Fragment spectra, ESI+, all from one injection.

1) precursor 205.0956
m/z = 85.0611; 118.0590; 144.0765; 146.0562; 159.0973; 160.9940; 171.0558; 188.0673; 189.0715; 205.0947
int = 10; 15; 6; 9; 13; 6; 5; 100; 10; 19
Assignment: Neutral losses: NH3 to 188.0673. Formula: undetermined. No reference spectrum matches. Retention 1.2 min.

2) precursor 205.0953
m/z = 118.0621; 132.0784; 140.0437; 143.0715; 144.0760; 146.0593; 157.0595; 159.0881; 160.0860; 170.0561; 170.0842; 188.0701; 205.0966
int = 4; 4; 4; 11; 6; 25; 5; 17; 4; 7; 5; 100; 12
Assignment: Neutral losses: CH2O2 to 159.0881. Formula: undetermined. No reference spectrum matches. Retention 1.2 min.

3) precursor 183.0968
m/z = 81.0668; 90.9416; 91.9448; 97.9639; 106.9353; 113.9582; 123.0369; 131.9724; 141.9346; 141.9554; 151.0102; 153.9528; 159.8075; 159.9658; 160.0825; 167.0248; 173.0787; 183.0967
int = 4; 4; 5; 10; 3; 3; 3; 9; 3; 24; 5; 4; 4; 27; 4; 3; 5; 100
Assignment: Reads as inorganic or metal-containing ion. Retention 1.4 min.

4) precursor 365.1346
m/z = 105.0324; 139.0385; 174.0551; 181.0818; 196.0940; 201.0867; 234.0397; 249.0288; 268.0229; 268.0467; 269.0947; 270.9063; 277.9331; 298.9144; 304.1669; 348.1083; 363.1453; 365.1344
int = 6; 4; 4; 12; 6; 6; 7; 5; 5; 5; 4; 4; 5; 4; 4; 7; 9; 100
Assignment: Best ion formula, uncertain: C20H22NaO5+. This ion alone may not settle the call. Retention 1.8 min.

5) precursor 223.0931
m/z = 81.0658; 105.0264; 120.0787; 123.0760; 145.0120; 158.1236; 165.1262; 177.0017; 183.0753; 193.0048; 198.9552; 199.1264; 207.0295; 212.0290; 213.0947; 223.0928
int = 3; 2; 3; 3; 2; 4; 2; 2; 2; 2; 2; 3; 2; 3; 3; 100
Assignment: Best ion formula, uncertain: C10H16NaO4+. A better scan would help confirm this. Retention 2.1 min.

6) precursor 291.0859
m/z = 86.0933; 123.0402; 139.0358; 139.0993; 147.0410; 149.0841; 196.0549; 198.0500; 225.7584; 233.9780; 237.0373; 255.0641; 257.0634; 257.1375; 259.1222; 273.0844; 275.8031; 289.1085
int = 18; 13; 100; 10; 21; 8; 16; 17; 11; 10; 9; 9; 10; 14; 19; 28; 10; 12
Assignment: Composition C15H15O6+; not identified further. Much of the strong signal is not assigned to this ion. Retention 2.1 min.

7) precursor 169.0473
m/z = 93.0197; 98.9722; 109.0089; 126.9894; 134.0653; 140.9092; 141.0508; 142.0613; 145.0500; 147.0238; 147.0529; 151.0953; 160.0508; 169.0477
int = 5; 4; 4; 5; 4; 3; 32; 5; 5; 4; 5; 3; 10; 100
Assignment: Best ion formula, uncertain: C6H10NaO4+. A better scan would help confirm this. Retention 2.2 min.

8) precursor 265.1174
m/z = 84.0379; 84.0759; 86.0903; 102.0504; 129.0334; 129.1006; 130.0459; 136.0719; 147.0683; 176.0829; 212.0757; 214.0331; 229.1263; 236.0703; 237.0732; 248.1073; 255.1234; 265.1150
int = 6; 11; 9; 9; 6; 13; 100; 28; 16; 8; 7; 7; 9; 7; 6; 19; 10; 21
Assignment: Composition C13H17N2O4+; not identified further. A better scan would help confirm this. Much of the strong signal is not assigned to this ion. Retention 2.2 min.

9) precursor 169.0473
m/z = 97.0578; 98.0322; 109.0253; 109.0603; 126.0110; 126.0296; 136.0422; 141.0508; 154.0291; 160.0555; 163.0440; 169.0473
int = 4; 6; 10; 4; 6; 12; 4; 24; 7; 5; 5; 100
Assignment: Best ion formula, uncertain: C6H10NaO4+. Retention 2.2 min.

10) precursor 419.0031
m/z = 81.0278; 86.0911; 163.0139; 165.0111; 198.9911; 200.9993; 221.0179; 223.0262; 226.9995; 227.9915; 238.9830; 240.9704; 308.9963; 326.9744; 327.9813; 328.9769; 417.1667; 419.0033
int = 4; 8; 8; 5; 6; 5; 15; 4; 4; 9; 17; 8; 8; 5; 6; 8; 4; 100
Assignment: Best ion formula, uncertain: C12H19Cl3NaO8+. A better scan would help confirm this. Retention 2.4 min.

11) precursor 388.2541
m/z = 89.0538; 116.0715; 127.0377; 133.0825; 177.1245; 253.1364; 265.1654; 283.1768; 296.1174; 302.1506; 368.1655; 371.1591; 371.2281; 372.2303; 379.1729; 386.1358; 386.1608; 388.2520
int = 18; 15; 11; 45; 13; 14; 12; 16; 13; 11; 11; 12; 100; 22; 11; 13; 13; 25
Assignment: Composition C16H38NO9+; not identified further. A better scan would help confirm this. Retention 2.4 min.

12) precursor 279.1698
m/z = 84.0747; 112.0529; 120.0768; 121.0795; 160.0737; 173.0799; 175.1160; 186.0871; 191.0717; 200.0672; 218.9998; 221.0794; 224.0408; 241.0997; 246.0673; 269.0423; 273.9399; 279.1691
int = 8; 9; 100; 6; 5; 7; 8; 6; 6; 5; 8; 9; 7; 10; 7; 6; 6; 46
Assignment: C15H23N2O3+; most likely C15H22N2O3 as [M+H]+. No structure assigned. Likely class: Carboxylic acids and derivatives. Retention 2.4 min.
Structure candidates for C15H22N2O3 [M+H]+, most likely first: H-Phe-Leu-OH, CC(C)CC(NC(=O)C(N)Cc1ccccc1)C(=O)O, p=0.08; Phenylalanylisoleucine, CCC(C)C(NC(=O)C(N)Cc1ccccc1)C(=O)O, p=0.03; other, p=0.89

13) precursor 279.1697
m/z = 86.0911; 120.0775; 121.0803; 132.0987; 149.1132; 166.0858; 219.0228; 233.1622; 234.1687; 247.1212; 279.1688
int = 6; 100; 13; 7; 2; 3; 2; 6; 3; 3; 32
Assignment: Tentatively H-Ile-Phe, CCC(C)C(N)C(=O)NC(Cc1ccccc1)C(=O)O or a related isomer (C15H22N2O3, [M+H]+). A better scan would help confirm this. Retention 2.5 min.
Structure candidates for C15H22N2O3 [M+H]+, most likely first: H-Ile-Phe, CCC(C)C(N)C(=O)NC(Cc1ccccc1)C(=O)O, p=0.26; H-Leu-Phe-OH, CC(C)CC(N)C(=O)NC(Cc1ccccc1)C(=O)O, p=0.16; other, p=0.58

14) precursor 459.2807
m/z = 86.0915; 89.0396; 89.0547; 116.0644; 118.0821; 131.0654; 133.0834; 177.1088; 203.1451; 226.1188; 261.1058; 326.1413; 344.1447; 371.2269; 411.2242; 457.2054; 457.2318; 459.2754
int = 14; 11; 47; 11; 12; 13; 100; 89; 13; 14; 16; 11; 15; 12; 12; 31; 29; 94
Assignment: Best ion formula, uncertain: C20H43O11+. Much of the strong signal is not assigned to this ion. Retention 2.5 min.

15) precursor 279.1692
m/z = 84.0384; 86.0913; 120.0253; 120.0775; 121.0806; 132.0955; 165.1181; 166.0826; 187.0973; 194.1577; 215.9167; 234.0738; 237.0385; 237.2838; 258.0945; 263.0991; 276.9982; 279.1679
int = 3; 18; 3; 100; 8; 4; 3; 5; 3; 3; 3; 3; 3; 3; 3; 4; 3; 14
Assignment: Tentatively H-Ile-Phe, CCC(C)C(N)C(=O)NC(Cc1ccccc1)C(=O)O or a related isomer (C15H22N2O3, [M+H]+). Likely class: Carboxylic acids and derivatives. A better scan would help confirm this. Retention 2.5 min.
Structure candidates for C15H22N2O3 [M+H]+, most likely first: H-Ile-Phe, CCC(C)C(N)C(=O)NC(Cc1ccccc1)C(=O)O, p=0.26; H-Leu-Phe-OH, CC(C)CC(N)C(=O)NC(Cc1ccccc1)C(=O)O, p=0.16; other, p=0.58

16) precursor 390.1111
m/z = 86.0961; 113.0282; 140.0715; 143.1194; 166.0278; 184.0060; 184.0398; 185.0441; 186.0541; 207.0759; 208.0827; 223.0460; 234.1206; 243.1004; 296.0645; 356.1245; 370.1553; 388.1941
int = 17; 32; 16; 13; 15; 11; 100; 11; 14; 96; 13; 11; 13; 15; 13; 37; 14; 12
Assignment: [M+H]+ of C18H19N3O5S; probably cefprozil, CC=CC1=C(C(=O)O)N2C(=O)C(NC(=O)C(N)c3ccc(O)cc3)C2SC1 or a near isomer. Retention 2.6 min.
Fragment ions: 86.0961 C5H12N+; 184.0060 C7H6NO3S+; 207.0759 C10H11N2O3+; 208.0827 C10H12N2O3+•; 223.0460 C10H9NO5+•; 243.1004 C15H15O3+; 296.0645 C15H10N3O4+ loss of C3H10OS
Structure candidates for C18H19N3O5S [M+H]+, most likely first: cefprozil, CC=CC1=C(C(=O)O)N2C(=O)C(NC(=O)C(N)c3ccc(O)cc3)C2SC1, p=0.80; CCC1OC(=O)C2=C1CSC(C1NC(=O)C(c3ccc(O)cc3)NC1=O)N2, p=0.03; other, p=0.17

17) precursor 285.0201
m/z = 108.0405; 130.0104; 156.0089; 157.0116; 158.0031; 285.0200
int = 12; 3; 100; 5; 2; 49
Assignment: [M+H]+ of C10H9ClN4O2S; probably Sulfaclozine, Nc1ccc(S(=O)(=O)Nc2cncc(Cl)n2)cc1 or a near isomer. A better scan would help confirm this. Retention 2.6 min.
Fragment ions: 156.0089 C4H4N4OS+•; 285.0200 precursor
Structure candidates for C10H9ClN4O2S [M+H]+, most likely first: Sulfachloropyridazine, Nc1ccc(S(=O)(=O)Nc2ccc(Cl)nn2)cc1, p=0.30; Sulfaclozine, Nc1ccc(S(=O)(=O)Nc2cncc(Cl)n2)cc1, p=0.27; other, p=0.43

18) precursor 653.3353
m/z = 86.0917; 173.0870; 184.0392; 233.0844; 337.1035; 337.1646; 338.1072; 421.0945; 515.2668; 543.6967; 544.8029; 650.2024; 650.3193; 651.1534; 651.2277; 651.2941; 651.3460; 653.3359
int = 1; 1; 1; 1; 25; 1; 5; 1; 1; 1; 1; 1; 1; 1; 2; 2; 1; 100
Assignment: Best ion formula, uncertain: C28H54NaO15+. This ion alone may not settle the call. Retention 2.6 min.
Fragment ions: 515.2668 C22H43O13+; 653.3359 precursor

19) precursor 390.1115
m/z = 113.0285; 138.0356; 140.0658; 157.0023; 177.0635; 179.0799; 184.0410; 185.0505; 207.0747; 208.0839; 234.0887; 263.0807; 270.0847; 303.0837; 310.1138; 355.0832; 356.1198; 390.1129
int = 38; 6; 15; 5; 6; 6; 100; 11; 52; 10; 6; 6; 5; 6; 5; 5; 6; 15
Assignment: [M+H]+ of C18H19N3O5S; probably cefprozil, CC=CC1=C(C(=O)O)N2C(=O)C(NC(=O)C(N)c3ccc(O)cc3)C2SC1 or a near isomer. Retention 2.6 min.
Fragment ions: 138.0356 C7H8NS+; 179.0799 C9H11N2O2+; 184.0410 C8H10NO2S+; 185.0505 C8H11NO2S+•; 207.0747 C10H11N2O3+; 208.0839 C10H12N2O3+•; 263.0807 C16H11N2O2+; 390.1129 precursor
Structure candidates for C18H19N3O5S [M+H]+, most likely first: cefprozil, CC=CC1=C(C(=O)O)N2C(=O)C(NC(=O)C(N)c3ccc(O)cc3)C2SC1, p=0.73; other, p=0.27

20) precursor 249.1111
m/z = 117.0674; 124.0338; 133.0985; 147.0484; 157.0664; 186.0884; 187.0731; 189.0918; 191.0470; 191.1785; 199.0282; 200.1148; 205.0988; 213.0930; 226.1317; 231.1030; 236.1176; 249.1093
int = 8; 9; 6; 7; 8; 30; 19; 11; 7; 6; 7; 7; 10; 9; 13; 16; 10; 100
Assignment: Neutral losses: C5H8O4 to 117.0674. Formula: undetermined. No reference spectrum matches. Retention 2.7 min.

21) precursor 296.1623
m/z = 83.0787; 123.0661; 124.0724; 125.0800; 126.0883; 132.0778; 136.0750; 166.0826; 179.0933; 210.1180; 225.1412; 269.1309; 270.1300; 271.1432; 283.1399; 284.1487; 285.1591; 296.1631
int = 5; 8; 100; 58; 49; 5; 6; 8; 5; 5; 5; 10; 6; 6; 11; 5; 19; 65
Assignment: Fragments with one fitting formula: 136.0750 C8H10NO+, 123.0661 C5H7N4+. Formula: undetermined. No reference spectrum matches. Retention 3.0 min.

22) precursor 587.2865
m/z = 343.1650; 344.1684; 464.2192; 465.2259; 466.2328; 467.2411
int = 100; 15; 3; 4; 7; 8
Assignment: C33H39N4O6+; most likely C33H38N4O6 as [M+H]+. No structure assigned. Retention 3.1 min.

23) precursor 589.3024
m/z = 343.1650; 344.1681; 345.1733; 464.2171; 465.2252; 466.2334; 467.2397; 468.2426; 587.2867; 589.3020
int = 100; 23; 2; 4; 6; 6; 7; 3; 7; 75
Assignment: Composition C33H41N4O6+; not identified further. Retention 3.1 min.

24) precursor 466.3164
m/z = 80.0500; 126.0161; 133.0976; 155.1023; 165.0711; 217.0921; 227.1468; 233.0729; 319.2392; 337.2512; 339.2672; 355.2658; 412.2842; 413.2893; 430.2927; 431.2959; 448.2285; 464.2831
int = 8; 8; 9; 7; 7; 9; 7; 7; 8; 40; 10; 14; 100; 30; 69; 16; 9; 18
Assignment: Composition C26H44NO6+; not identified further. Retention 3.2 min.

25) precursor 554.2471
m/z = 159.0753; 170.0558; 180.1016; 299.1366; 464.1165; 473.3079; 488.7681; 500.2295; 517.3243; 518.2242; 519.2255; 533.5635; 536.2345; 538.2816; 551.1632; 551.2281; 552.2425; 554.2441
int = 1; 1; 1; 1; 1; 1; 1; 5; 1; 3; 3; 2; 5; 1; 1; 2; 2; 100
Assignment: Neutral losses: H2O to 536.2345, 2 H2O to 518.2242. Fragments with one fitting formula: 159.0753 C6H11N2O3+. Formula: undetermined. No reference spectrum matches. Retention 3.2 min.

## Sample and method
Organism: Homo sapiens
MS platform: maXis
Study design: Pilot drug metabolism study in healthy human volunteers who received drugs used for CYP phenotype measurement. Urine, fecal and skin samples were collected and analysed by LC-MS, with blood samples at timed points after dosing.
Material: feces
Clinical group: healthy
Study: DrugMetabolism
